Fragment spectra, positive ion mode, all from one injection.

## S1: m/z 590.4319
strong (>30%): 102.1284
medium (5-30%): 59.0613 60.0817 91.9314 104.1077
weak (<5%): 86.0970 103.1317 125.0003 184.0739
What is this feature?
Low-mass fragments fit 104.1077 C5H14NO+, 102.1284 C6H16N+, 60.0817 C3H10N+, 59.0613 C2H7N2+. tR 444 s.

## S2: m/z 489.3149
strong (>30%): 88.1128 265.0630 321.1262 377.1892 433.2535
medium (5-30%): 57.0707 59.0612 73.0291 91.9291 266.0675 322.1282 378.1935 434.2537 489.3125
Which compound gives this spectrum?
Likely formula C29H45O4P ([M+H]+, ion C29H46O4P+). Likely class: Organic phosphoric acids and derivatives. A better scan would help confirm this. Confidence 0.88. tR 445 s.
Possible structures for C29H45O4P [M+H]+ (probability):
bis(2,4-ditert-butylphenyl) methyl phosphate, COP(=O)(Oc1ccc(C(C)(C)C)cc1C(C)(C)C)Oc1ccc(C(C)(C)C)cc1C(C)(C)C (30%)
Cc1cc(C(C)(C)C)c(OP(=O)(O)Oc2ccc(C(C)(C)C)cc2C(C)(C)C)c(C(C)(C)C)c1 (in silico) (7%)
something else (63%)
Fragment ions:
489.3125 C29H46O4P+ (precursor)
433.2535 C25H38O4P+ loss of C4H8
377.1892 C21H30O4P+ loss of C8H16
321.1262 C17H22O4P+ loss of C12H24
265.0630 C13H14O4P+
57.0707 C4H9+

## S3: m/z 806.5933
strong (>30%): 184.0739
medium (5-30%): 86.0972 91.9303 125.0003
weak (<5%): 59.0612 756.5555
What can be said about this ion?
A weak lead: PC 35:1;O2, C43H84NO10P, [M+H]+. Confidence 0.57. tR 446 s.
Fragment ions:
184.0739 C5H15NO4P+
125.0003 C2H6O4P+
86.0972 C5H12N+

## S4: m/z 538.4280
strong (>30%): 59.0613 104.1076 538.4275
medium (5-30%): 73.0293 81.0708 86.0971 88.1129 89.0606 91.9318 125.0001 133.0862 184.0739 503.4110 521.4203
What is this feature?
A weak lead: LPC O-20:0, C28H60NO6P, [M+H]+. Confidence 0.60. tR 446 s.
Fragment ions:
538.4275 C28H61NO6P+ (precursor)
184.0739 C5H15NO4P+
125.0001 C2H6O4P+
104.1076 C5H14NO+
88.1129 C5H14N+
86.0971 C5H12N+
81.0708 C6H9+
73.0293 C3H5O2+

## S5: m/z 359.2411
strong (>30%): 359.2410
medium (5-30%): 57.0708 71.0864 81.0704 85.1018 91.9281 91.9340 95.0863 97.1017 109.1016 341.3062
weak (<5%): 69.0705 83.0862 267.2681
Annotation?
Likely formula C17H36O6 ([M+Na]+, ion C17H36NaO6+). Another ion of the same compound would help confirm this. Confidence 0.88. tR 447 s.
Fragment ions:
359.2410 C17H36NaO6+ (precursor)
109.1016 C8H13+
97.1017 C7H13+
95.0863 C7H11+
85.1018 C6H13+
83.0862 C6H11+
81.0704 C6H9+
71.0864 C5H11+
69.0705 C5H9+
57.0708 C4H9+

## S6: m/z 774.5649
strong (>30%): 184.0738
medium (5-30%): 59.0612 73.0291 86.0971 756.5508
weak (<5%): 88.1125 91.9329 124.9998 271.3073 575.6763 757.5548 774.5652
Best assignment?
Probably PC 34:2;O, C42H80NO9P, as [M+H]+. Confidence 0.86. tR 447 s.
Fragment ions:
774.5652 C42H81NO9P+ (precursor)
184.0738 C5H15NO4P+
124.9998 C2H6O4P+
86.0971 C5H12N+
73.0291 C3H5O2+

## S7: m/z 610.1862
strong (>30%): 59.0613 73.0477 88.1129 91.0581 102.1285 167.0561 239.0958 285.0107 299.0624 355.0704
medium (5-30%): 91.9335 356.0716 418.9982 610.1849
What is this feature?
Reads as siloxane background ion. A better scan would help confirm this. Confidence 0.93. tR 450 s.

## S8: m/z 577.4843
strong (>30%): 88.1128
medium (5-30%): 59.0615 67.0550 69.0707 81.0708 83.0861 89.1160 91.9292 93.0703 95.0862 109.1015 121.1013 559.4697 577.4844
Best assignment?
Ion formula probably C36H65O5+. Another ion of the same compound would help confirm this. tR 451 s.

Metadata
Source: Homo sapiens
Mass spectrometer: Q-Exactive
Preparation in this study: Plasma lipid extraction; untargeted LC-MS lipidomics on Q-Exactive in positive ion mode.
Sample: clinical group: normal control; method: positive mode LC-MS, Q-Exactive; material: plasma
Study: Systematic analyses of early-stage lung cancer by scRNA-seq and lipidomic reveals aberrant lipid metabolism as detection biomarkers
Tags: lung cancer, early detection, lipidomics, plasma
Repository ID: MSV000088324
